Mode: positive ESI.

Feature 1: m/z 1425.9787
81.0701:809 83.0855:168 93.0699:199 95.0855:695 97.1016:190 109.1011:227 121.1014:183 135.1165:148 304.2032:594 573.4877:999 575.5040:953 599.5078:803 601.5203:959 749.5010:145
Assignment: The ion is C79H143O17P2+. Much of the strong signal is not assigned to this ion. Retention 9.3 min. Energy setting: 30.

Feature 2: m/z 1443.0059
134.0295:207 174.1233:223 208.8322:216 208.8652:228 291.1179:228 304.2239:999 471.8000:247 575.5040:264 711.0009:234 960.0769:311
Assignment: A weak lead: CL 70:6, C79H142O17P2, [M+NH4]+. Retention 9.3 min. Energy setting: 30.

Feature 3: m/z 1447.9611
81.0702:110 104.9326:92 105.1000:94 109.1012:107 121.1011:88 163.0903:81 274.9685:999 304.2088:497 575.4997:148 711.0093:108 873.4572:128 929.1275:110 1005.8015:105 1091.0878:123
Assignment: Likely the lipid CL 70:6 (C79H142O17P2, [M+Na]+). Another ion of the same compound would help confirm this. Estimated probability 0.70. Retention 9.3 min. Energy setting: 30.
Peak assignments: 274.9685 = C3H10NaO9P2+; 121.1011 = C9H13+; 109.1012 = C8H13+; 81.0702 = C6H9+

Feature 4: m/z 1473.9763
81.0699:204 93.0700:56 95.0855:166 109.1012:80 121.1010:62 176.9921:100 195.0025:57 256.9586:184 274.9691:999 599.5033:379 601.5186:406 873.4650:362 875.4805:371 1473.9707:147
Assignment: Likely the lipid CL 72:7 (C81H144O17P2, [M+Na]+). Estimated probability 0.74. Retention 9.3 min. Energy setting: 30.
Peak assignments: 1473.9707 = precursor; 274.9691 = C3H10NaO9P2+; 256.9586 = C3H8NaO8P2+; 195.0025 = C3H9NaO6P+; 176.9921 = C3H7NaO5P+; 121.1010 = C9H13+; 109.1012 = C8H13+; 95.0855 = C7H11+; 93.0700 = C7H9+; 81.0699 = C6H9+

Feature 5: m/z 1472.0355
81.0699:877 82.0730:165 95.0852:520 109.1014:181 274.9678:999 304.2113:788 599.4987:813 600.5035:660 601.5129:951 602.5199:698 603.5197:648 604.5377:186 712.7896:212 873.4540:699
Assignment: By mass alone: 109.1014 C8H13+, 95.0852 C7H11+, 81.0699 C6H9+. Retention 9.3 min. Energy setting: 30.

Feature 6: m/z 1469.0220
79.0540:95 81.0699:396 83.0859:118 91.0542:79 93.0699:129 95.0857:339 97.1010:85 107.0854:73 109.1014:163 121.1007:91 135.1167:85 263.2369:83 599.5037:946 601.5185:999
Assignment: The ion is C81H148NO17P2+. Much of the strong signal is not assigned to this ion. Retention 9.3 min. Energy setting: 30.

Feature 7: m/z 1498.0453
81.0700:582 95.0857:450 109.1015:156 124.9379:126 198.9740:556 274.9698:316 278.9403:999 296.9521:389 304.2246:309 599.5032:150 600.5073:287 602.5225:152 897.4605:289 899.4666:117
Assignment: By mass alone: 109.1015 C8H13+, 95.0857 C7H11+, 81.0700 C6H9+. Retention 9.3 min. Energy setting: 30.

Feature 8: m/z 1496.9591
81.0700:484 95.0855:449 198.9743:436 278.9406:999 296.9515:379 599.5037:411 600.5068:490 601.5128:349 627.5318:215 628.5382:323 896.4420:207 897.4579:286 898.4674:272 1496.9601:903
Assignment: By mass alone: 95.0855 C7H11+, 81.0700 C6H9+. The spectrum may be mixed. Retention 9.3 min. Energy setting: 30.

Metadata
Source: Homo sapiens
Mass spectrometer: Thermo Q Exactive HF hybrid Orbitrap
Material: iPSC-derived cardiomyocytes
Time: 12 days
Treatment: fatty acid supplementation
Mass range: highmz
Method: reversed phase C18, positive mode
Genotype: wild type
Title: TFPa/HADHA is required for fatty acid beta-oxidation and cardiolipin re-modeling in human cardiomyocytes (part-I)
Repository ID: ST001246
